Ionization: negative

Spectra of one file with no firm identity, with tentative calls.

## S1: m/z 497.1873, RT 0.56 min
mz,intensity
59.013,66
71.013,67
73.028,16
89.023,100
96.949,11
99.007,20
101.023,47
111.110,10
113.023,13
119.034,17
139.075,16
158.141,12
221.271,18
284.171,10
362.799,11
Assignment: Composition C20H33O14-; not identified further. This ion alone may not settle the call.

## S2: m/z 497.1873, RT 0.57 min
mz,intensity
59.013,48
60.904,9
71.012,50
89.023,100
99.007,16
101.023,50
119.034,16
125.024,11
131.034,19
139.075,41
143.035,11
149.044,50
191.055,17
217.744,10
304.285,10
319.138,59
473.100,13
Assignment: Composition C20H33O14-; not identified further. This ion alone may not settle the call.

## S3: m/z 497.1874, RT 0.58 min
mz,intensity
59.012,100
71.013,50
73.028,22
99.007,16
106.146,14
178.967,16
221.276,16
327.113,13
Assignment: Composition C20H33O14-; not identified further. This ion alone may not settle the call.

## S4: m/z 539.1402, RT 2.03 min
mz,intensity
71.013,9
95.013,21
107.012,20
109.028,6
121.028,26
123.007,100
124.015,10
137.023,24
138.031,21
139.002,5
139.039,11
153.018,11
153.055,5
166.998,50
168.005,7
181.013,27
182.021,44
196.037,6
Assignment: Composition C24H27O14-; not identified further. A better scan would help confirm this.

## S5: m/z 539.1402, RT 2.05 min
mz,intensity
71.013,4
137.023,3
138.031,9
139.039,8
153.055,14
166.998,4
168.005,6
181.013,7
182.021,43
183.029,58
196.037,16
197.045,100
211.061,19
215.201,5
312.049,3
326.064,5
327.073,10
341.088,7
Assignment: [M-H]- of C24H28O14; a weak lead is COc1cc(C(=O)OCC2OC(Oc3c(OC)cc(C(=O)O)cc3OC)C(O)C(O)C2O)cc(OC)c1O or something close to it. Likely class: Tannins. Estimated probability 0.52.
Chance of each structure for C24H28O14 [M-H]-: COc1cc(C(=O)OCC2OC(Oc3c(OC)cc(C(=O)O)cc3OC)C(O)C(O)C2O)cc(OC)c1O: 0.19 | COc1cc(C(=O)OCC2OC(OC(=O)c3cc(OC)c(O)c(OC)c3)C(O)C(O)C2O)cc(OC)c1O: 0.17 | COC(=O)c1cc(OC)c(OC2OC(COC(=O)c3cc(O)c(O)c(OC)c3)C(O)C(O)C2O)c(OC)c1 (in silico): 0.03 | other: 0.61
Peak formulas, by exact mass: m/z 341.088 C15H17O9- | m/z 327.073 C14H15O9- | m/z 211.061 C10H11O5- | m/z 197.045 C9H9O5- | m/z 183.029 C8H7O5- | m/z 182.021 C8H6O5-•

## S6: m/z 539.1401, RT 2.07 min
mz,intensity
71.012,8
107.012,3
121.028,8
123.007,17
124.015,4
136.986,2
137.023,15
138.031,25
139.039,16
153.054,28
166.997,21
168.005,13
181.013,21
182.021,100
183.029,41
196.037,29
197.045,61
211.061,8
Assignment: [M-H]- of C24H28O14; a weak lead is COc1cc(C(=O)OCC2OC(Oc3c(OC)cc(C(=O)O)cc3OC)C(O)C(O)C2O)cc(OC)c1O or something close to it. Likely class: Tannins. Estimated probability 0.52.
Chance of each structure for C24H28O14 [M-H]-: COc1cc(C(=O)OCC2OC(Oc3c(OC)cc(C(=O)O)cc3OC)C(O)C(O)C2O)cc(OC)c1O: 0.19 | COc1cc(C(=O)OCC2OC(OC(=O)c3cc(OC)c(O)c(OC)c3)C(O)C(O)C2O)cc(OC)c1O: 0.17 | COC(=O)c1cc(OC)c(OC2OC(COC(=O)c3cc(O)c(O)c(OC)c3)C(O)C(O)C2O)c(OC)c1 (in silico): 0.03 | other: 0.61
Peak formulas, by exact mass: m/z 211.061 C10H11O5- | m/z 197.045 C9H9O5- | m/z 196.037 C9H8O5-• | m/z 183.029 C8H7O5- | m/z 182.021 C8H6O5-•

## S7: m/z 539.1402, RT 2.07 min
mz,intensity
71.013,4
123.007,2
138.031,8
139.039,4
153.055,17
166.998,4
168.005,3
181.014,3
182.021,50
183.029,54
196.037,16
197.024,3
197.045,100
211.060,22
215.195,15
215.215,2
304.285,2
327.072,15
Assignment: [M-H]- of C24H28O14; a weak lead is COc1cc(C(=O)OCC2OC(Oc3c(OC)cc(C(=O)O)cc3OC)C(O)C(O)C2O)cc(OC)c1O or something close to it.

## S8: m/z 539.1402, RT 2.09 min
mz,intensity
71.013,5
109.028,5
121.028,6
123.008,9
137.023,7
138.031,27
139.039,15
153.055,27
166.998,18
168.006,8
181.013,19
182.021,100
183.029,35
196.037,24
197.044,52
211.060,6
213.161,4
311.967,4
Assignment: [M-H]- of C24H28O14; a weak lead is COc1cc(C(=O)OCC2OC(Oc3c(OC)cc(C(=O)O)cc3OC)C(O)C(O)C2O)cc(OC)c1O or something close to it. Likely class: Tannins. Estimated probability 0.52.
Chance of each structure for C24H28O14 [M-H]-: COc1cc(C(=O)OCC2OC(Oc3c(OC)cc(C(=O)O)cc3OC)C(O)C(O)C2O)cc(OC)c1O: 0.19 | COc1cc(C(=O)OCC2OC(OC(=O)c3cc(OC)c(O)c(OC)c3)C(O)C(O)C2O)cc(OC)c1O: 0.17 | COC(=O)c1cc(OC)c(OC2OC(COC(=O)c3cc(O)c(O)c(OC)c3)C(O)C(O)C2O)c(OC)c1 (in silico): 0.03 | other: 0.61
Peak formulas, by exact mass: m/z 196.037 C9H8O5-• | m/z 183.029 C8H7O5- | m/z 182.021 C8H6O5-• | m/z 153.055 C8H9O3- | m/z 139.039 C7H7O3- | m/z 71.013 C3H3O2-

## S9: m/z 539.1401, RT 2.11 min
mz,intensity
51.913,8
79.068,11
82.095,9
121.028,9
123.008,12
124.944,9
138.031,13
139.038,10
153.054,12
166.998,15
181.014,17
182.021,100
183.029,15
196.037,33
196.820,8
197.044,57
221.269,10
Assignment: [M-H]- of C24H28O14; a weak lead is COc1cc(C(=O)OCC2OC(Oc3c(OC)cc(C(=O)O)cc3OC)C(O)C(O)C2O)cc(OC)c1O or something close to it. Likely class: Tannins. Estimated probability 0.52.
Chance of each structure for C24H28O14 [M-H]-: COc1cc(C(=O)OCC2OC(Oc3c(OC)cc(C(=O)O)cc3OC)C(O)C(O)C2O)cc(OC)c1O: 0.18 | COc1cc(C(=O)OCC2OC(OC(=O)c3cc(OC)c(O)c(OC)c3)C(O)C(O)C2O)cc(OC)c1O: 0.17 | COC(=O)c1cc(OC)c(OC2OC(COC(=O)c3cc(O)c(O)c(OC)c3)C(O)C(O)C2O)c(OC)c1 (in silico): 0.03 | other: 0.62
Peak formulas, by exact mass: m/z 196.037 C9H8O5-• | m/z 183.029 C8H7O5- | m/z 182.021 C8H6O5-• | m/z 181.014 C8H5O5- | m/z 138.031 C7H6O3-•

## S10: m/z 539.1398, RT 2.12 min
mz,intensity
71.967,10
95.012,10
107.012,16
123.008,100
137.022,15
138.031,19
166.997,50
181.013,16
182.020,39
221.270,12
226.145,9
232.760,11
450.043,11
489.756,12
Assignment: Composition C24H27O14-; not identified further. A better scan would help confirm this.

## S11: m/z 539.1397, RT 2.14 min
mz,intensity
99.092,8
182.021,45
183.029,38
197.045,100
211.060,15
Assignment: [M-H]- of C24H28O14; a weak lead is COc1cc(C(=O)OCC2OC(Oc3c(OC)cc(C(=O)O)cc3OC)C(O)C(O)C2O)cc(OC)c1O or something close to it. Likely class: Tannins. A better scan would help confirm this. Estimated probability 0.51.
Chance of each structure for C24H28O14 [M-H]-: COc1cc(C(=O)OCC2OC(Oc3c(OC)cc(C(=O)O)cc3OC)C(O)C(O)C2O)cc(OC)c1O: 0.17 | COc1cc(C(=O)OCC2OC(OC(=O)c3cc(OC)c(O)c(OC)c3)C(O)C(O)C2O)cc(OC)c1O: 0.15 | other: 0.68
Peak formulas, by exact mass: m/z 197.045 C9H9O5-

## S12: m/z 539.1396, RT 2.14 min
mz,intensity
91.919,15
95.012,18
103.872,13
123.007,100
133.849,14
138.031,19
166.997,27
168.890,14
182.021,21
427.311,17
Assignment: Composition C24H27O14-; not identified further. A better scan would help confirm this.

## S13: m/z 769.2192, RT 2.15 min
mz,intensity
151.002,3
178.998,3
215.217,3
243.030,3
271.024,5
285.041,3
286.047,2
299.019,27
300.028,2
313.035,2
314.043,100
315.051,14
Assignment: [M-H]- of C34H42O20; a weak lead is COc1cc(-c2oc3cc(O)cc(O)c3c(=O)c2OC2OC(COC3OC(C)C(O)C(O)C3O)C(OC3OC(C)C(O)C(O)C3O)C(O)C2O)ccc1O or something close to it. Likely class: Flavonoids. Estimated probability 0.52.
Chance of each structure for C34H42O20 [M-H]-: Typhaneoside, COc1cc(-c2oc3cc(O)cc(O)c3c(=O)c2OC2OC(COC3OC(C)C(O)C(O)C3O)C(O)C(O)C2OC2OC(C)C(O)C(O)C2O)ccc1O: 0.30 | COc1cc(-c2oc3cc(O)cc(O)c3c(=O)c2OC2OC(COC3OC(C)C(O)C(O)C3OC3OC(C)C(O)C(O)C3O)C(O)C(O)C2O)ccc1O: 0.08 | COc1cc(-c2c(OC3OC(COC4OC(C)C(O)C(O)C4O)C(O)C(O)C3OC3OC(C)C(O)C(O)C3O)oc3c(O)cc(O)cc3c2=O)ccc1O: 0.08 | COc1cc(-c2oc3cc(O)cc(O)c3c(=O)c2OC2OC(COC3OC(C)C(O)C(O)C3O)C(OC3OC(C)C(O)C(O)C3O)C(O)C2O)ccc1O: 0.06 | COc1cc(-c2oc3cc(O)cc(O)c3c(=O)c2OC2(C3OC(C)C(O)C(O)C3O)OC(COC3OC(C)C(O)C(O)C3O)C(O)C(O)C2O)ccc1O: 0.06 | other: 0.42
Peak formulas, by exact mass: m/z 315.051 C16H11O7- | m/z 314.043 C16H10O7-•

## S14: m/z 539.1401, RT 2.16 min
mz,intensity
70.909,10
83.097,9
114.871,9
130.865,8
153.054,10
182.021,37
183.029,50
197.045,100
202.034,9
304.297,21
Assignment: [M-H]- of C24H28O14; a weak lead is COc1cc(C(=O)OCC2OC(Oc3c(OC)cc(C(=O)O)cc3OC)C(O)C(O)C2O)cc(OC)c1O or something close to it. Likely class: Tannins. A better scan would help confirm this. Estimated probability 0.51.
Chance of each structure for C24H28O14 [M-H]-: COc1cc(C(=O)OCC2OC(Oc3c(OC)cc(C(=O)O)cc3OC)C(O)C(O)C2O)cc(OC)c1O: 0.17 | COc1cc(C(=O)OCC2OC(OC(=O)c3cc(OC)c(O)c(OC)c3)C(O)C(O)C2O)cc(OC)c1O: 0.15 | other: 0.68
Peak formulas, by exact mass: m/z 197.045 C9H9O5- | m/z 183.029 C8H7O5- | m/z 182.021 C8H6O5-•

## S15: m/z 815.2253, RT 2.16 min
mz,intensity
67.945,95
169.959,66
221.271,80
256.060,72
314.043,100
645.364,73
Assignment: Composition C35H43O22-; not identified further. This ion alone may not settle the call. Some main peaks are unassigned, so the spectrum may be mixed.

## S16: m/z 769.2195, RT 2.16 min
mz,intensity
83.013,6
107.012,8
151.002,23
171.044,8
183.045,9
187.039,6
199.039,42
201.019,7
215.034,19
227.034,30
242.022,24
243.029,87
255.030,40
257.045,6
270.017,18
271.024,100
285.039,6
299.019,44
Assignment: [M-H]- of C34H42O20; a weak lead is COc1cc(-c2oc3cc(O)cc(O)c3c(=O)c2OC2OC(COC3OC(C)C(O)C(O)C3O)C(OC3OC(C)C(O)C(O)C3O)C(O)C2O)ccc1O or something close to it. Estimated probability 0.52.
Peak formulas, by exact mass: m/z 257.045 C14H9O5- | m/z 243.029 C13H7O5- | m/z 227.034 C13H7O4- | m/z 215.034 C12H7O4- | m/z 199.039 C12H7O3- | m/z 187.039 C11H7O3- | m/z 183.045 C12H7O2- | m/z 171.044 C11H7O2-

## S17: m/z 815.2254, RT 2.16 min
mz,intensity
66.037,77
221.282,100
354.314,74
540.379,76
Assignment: Composition C35H43O22-; not identified further. This ion alone may not settle the call. Some main peaks are unassigned, so the spectrum may be mixed.

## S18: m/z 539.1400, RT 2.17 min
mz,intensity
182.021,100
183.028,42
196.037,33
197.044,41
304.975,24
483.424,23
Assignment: Composition C24H27O14-; not identified further. A better scan would help confirm this.

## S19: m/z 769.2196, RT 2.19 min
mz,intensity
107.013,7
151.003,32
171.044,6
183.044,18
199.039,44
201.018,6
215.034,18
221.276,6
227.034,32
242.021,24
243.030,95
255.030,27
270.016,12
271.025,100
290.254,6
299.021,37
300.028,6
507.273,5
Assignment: [M-H]- of C34H42O20; a weak lead is COc1cc(-c2oc3cc(O)cc(O)c3c(=O)c2OC2OC(COC3OC(C)C(O)C(O)C3O)C(OC3OC(C)C(O)C(O)C3O)C(O)C2O)ccc1O or something close to it. Estimated probability 0.52.
Peak formulas, by exact mass: m/z 243.030 C13H7O5- | m/z 227.034 C13H7O4- | m/z 215.034 C12H7O4- | m/z 199.039 C12H7O3- | m/z 171.044 C11H7O2-

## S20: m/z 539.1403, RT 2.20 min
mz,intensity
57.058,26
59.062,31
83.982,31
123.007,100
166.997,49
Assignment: Composition C24H27O14-; not identified further. A better scan would help confirm this. Some main peaks are unassigned, so the spectrum may be mixed.

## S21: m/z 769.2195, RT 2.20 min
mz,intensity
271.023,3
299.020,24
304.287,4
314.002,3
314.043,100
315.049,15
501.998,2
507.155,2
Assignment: [M-H]- of C34H42O20; a weak lead is Xanthorhamnin, COc1cc(O)c2c(=O)c(OC3OC(COC4OC(C)C(O)C(OC5OC(C)C(O)C(O)C5O)C4O)C(O)C(O)C3O)c(-c3ccc(O)c(O)c3)oc2c1 or something close to it. Estimated probability 0.64.
Peak formulas, by exact mass: m/z 314.043 C16H10O7-•

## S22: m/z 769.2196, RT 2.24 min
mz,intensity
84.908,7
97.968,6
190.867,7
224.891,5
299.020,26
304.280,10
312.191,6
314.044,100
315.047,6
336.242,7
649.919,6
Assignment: [M-H]- of C34H42O20; a weak lead is Xanthorhamnin, COc1cc(O)c2c(=O)c(OC3OC(COC4OC(C)C(O)C(OC5OC(C)C(O)C(O)C5O)C4O)C(O)C(O)C3O)c(-c3ccc(O)c(O)c3)oc2c1 or something close to it. Estimated probability 0.62.
Peak formulas, by exact mass: m/z 314.044 C16H10O7-•

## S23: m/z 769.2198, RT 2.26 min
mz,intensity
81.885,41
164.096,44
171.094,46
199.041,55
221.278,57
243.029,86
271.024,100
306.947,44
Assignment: Ion formula probably C34H41O20-. Estimated probability 0.59.
Peak formulas, by exact mass: m/z 243.029 C13H7O5- | m/z 199.041 C12H7O3-

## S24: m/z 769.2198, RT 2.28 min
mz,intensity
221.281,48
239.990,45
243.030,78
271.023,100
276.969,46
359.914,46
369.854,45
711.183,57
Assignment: Ion formula probably C34H41O20-.

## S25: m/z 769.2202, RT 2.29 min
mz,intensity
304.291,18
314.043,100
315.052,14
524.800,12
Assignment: C34H41O20-; most likely C34H42O20 as [M-H]-. No structure assigned. Estimated probability 0.72.
Chance of each structure for C34H42O20 [M-H]-: Typhaneoside, COc1cc(-c2oc3cc(O)cc(O)c3c(=O)c2OC2OC(COC3OC(C)C(O)C(O)C3O)C(O)C(O)C2OC2OC(C)C(O)C(O)C2O)ccc1O: 0.09 | COc1cc(O)c2c(=O)c(OC3OC(COC4OC(C)C(O)C(O)C4O)C(O)C(OC4OC(C)C(O)C(O)C4O)C3O)c(-c3ccc(O)c(O)c3)oc2c1: 0.06 | Xanthorhamnin, COc1cc(O)c2c(=O)c(OC3OC(COC4OC(C)C(O)C(OC5OC(C)C(O)C(O)C5O)C4O)C(O)C(O)C3O)c(-c3ccc(O)c(O)c3)oc2c1: 0.04 | other: 0.81
Peak formulas, by exact mass: m/z 315.052 C16H11O7- | m/z 314.043 C16H10O7-•
